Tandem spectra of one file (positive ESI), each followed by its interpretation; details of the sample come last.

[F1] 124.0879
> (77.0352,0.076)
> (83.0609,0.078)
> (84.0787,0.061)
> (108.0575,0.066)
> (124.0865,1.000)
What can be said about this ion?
Best ion formula, uncertain: C6H10N3+. A better scan would help confirm this. RT = 508 s

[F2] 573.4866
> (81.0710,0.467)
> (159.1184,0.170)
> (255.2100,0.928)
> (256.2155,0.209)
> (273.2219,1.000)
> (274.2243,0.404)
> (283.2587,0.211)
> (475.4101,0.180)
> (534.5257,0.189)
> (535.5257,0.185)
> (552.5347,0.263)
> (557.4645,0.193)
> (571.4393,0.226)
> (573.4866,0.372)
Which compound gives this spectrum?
Best ion formula, uncertain: C37H65O4+. RT = 526 s

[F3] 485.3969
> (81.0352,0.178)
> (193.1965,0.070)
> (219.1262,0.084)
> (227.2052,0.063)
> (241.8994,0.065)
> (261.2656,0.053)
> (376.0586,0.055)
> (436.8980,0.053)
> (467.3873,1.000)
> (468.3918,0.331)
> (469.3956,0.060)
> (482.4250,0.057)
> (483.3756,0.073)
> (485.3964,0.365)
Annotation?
Ion C32H53O3+, likely [M+H]+ of C32H52O3; structure open. A better scan would help confirm this. RT = 584 s.
Peaks:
  467.3873 C32H51O2+
  485.3964 precursor

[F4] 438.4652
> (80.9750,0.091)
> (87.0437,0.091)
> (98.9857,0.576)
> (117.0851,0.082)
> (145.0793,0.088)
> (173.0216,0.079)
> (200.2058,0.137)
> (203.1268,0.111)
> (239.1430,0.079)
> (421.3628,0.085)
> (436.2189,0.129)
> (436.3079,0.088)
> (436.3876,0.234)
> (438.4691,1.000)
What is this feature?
Fragments with one fitting formula: 87.0437 C4H7O2+. RT = 618 s

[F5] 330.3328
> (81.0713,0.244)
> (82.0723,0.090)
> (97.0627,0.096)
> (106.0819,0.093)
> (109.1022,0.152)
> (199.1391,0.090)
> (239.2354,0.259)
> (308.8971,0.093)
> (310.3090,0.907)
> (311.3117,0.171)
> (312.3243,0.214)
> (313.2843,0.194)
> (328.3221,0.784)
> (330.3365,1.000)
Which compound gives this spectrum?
Fragments with one fitting formula: 109.1022 C8H13+. RT = 424 s

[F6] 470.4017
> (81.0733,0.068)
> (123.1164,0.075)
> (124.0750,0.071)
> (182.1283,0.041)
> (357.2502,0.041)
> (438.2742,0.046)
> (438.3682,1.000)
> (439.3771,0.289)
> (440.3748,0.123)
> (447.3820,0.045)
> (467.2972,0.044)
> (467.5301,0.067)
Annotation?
Fragments with one fitting formula: 123.1164 C9H15+. Formula candidates: C31H52NO2+ 0.26. RT = 530 s

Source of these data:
Source: Homo sapiens
MS platform: maXis impact HD
Material: stool (fecal swab)
Extract: 90% ethanol-water
Method: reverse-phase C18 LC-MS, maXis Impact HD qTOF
Dataset: American Gut Phase 1 - Metabolomics
Keywords: human, stool, fecal, metabolome
MassIVE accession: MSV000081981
